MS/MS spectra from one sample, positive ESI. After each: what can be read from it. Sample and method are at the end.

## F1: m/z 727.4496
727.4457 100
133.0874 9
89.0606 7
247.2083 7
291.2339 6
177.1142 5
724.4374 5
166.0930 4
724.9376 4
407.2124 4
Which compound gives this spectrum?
By mass alone: 89.0606 C4H9O2+. Often a marker: 89.0606 (polyethylene glycol unit); isomers are possible. It comes off at 7.0 min.

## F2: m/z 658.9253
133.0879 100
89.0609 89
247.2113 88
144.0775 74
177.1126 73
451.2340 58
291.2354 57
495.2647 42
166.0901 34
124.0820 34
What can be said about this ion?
By mass alone: 89.0609 C4H9O2+. Often a marker: 89.0609 (polyethylene glycol unit); isomers are possible. It comes off at 7.0 min.

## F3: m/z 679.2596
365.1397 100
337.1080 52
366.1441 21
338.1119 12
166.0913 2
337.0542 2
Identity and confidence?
Tentative formulas, best first: C33H43O15+ (90% of fragment height). The first would be C33H42O15 as [M+H]+. If C33H43O15+: fragments: 365.1397 C22H21O5+, 337.1080 C20H17O5+. It comes off at 7.0 min.

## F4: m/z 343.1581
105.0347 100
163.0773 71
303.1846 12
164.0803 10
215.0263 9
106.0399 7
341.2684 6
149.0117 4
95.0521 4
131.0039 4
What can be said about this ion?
[M+H]+ of C20H22O5; best candidate, uncertain: Di(propylene glycol) dibenzoate, CC(COCC(C)OC(=O)c1ccccc1)OC(=O)c1ccccc1. Class: Benzene and substituted derivatives. Estimated probability 0.59. It comes off at 7.2 min.
Fragment ions: 163.0773 C10H11O2+; 105.0347 C7H5O+
Candidates for C20H22O5 [M+H]+, with the chance of each: 0.59 Di(propylene glycol) dibenzoate, CC(COCC(C)OC(=O)c1ccccc1)OC(=O)c1ccccc1; 0.11 2-(2-benzoyloxypropoxy)propyl benzoate, CC(COC(=O)c1ccccc1)OCC(C)OC(=O)c1ccccc1; 0.10 3-(3-benzoyloxypropoxy)propyl benzoate, O=C(OCCCOCCCOC(=O)c1ccccc1)c1ccccc1; 0.09 2-(1-benzoyloxypropan-2-yloxy)propyl benzoate, CC(COC(=O)c1ccccc1)OC(C)COC(=O)c1ccccc1; 0.11 something else

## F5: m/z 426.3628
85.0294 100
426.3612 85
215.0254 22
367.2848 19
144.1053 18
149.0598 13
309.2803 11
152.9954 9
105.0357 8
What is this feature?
Tentative composition C25H48NO4+. A better scan would help confirm this. Estimated probability 0.90. It comes off at 7.4 min.
Fragment ions: 426.3612 precursor; 367.2848 C22H39O4+ (C3H9N lost); 309.2803 C20H37O2+; 149.0598 C9H9O2+; 105.0357 C7H5O+; 85.0294 C4H5O2+

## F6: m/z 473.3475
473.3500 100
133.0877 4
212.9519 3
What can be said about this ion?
Likely formula C24H50O7 ([M+Na]+, ion C24H50NaO7+). A better scan would help confirm this. Estimated probability 0.77. It comes off at 7.4 min.
Candidates for C24H50O7 [M+Na]+, with the chance of each: 0.33 Hexaethylene glycol monododecyl ether, CCCCCCCCCCCCOCCOCCOCCOCCOCCOCCO; 0.67 something else

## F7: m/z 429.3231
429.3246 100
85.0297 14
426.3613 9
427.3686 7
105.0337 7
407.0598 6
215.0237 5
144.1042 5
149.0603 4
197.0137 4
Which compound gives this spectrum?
By mass alone: 144.1042 C7H14NO2+, 85.0297 C4H5O2+. It comes off at 7.4 min.

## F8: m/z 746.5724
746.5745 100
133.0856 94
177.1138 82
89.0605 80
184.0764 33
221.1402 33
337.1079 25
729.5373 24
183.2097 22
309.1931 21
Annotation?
By mass alone: 89.0605 C4H9O2+. Often a marker: 89.0605 (polyethylene glycol unit); isomers are possible. It comes off at 7.4 min.

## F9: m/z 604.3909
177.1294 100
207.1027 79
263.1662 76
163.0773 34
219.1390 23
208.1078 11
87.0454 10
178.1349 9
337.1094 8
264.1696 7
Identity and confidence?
[M+NH4]+ of C34H50O8, probably Cc1cc(CCC(=O)OCCOCCOCCOC(=O)CCc2cc(C)c(O)c(C(C)(C)C)c2)cc(C(C)(C)C)c1O. Class: Benzene and substituted derivatives. Estimated probability 0.85. It comes off at 7.5 min.
Fragment ions: 263.1662 C16H23O3+ from *CCOC(=O)CCc1cc(C)c(O)c(C(C)(C)C)c1; 219.1390 C14H19O2+ from *C(=O)CCc1cc(C)c(O)c(C(C)(C)C)c1; 207.1027 C12H15O3+; 177.1294 C12H17O+ from *Cc1cc(C)c(O)c(C(C)(C)C)c1; 163.0773 C10H11O2+; 87.0454 C4H7O2+
Candidates for C34H50O8 [M+NH4]+, with the chance of each: 0.85 Cc1cc(CCC(=O)OCCOCCOCCOC(=O)CCc2cc(C)c(O)c(C(C)(C)C)c2)cc(C(C)(C)C)c1O; 0.15 something else

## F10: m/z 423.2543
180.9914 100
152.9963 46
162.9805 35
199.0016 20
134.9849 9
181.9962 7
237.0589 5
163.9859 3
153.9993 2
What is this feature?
[M+H]+ of C20H39O7P; best candidate, uncertain: dibutyl 2-dibutoxyphosphorylbutanedioate, CCCCOC(=O)CC(C(=O)OCCCC)P(=O)(OCCCC)OCCCC. A better scan would help confirm this. Estimated probability 0.54. It comes off at 7.5 min.
Fragment ions: 180.9914 C4H6O6P+; 162.9805 C4H4O5P+; 152.9963 C3H6O5P+; 134.9849 C3H4O4P+
Candidates for C20H39O7P [M+H]+, with the chance of each: 0.54 dibutyl 2-dibutoxyphosphorylbutanedioate, CCCCOC(=O)CC(C(=O)OCCCC)P(=O)(OCCCC)OCCCC; 0.46 something else

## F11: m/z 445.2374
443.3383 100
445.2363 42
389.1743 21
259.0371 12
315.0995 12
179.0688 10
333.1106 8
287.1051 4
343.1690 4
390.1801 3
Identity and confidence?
Tentative composition C20H39NaO7P+. A better scan would help confirm this. It comes off at 7.5 min.

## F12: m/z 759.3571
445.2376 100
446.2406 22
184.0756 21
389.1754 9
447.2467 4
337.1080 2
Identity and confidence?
Tentative formulas, best first: C40H55O14+ (100% of fragment height). It comes off at 7.5 min.

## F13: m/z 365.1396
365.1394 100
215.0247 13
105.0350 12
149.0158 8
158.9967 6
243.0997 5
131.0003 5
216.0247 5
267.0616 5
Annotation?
Tentative composition C20H22NaO5+. A better scan would help confirm this. It comes off at 7.6 min.

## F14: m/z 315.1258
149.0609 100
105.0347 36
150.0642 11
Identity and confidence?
Likely Diethylene glycol dibenzoate, O=C(OCCOCCOC(=O)c1ccccc1)c1ccccc1 or a close isomer (C18H18O5, [M+H]+). Estimated probability 0.89. It comes off at 7.6 min.
Fragment ions: 149.0609 C9H9O2+; 105.0347 C7H5O+
Candidates for C18H18O5 [M+H]+, with the chance of each: 0.45 Diethylene glycol dibenzoate, O=C(OCCOCCOC(=O)c1ccccc1)c1ccccc1; 0.55 something else

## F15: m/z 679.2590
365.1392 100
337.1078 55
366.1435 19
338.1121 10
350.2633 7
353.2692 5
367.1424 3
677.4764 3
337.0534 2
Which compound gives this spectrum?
Tentative formulas, best first: C33H43O15+ (91% of fragment height). The first would be C33H42O15 as [M+H]+. If C33H43O15+: main product ions: 365.1392 C22H21O5+, 353.2692 C21H37O4+, 337.1078 C20H17O5+. It comes off at 7.9 min.

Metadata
Acquired on: maXis
Sample metadata: method: C18 RP-UPLC maXis Impact positive mode; run type: blank
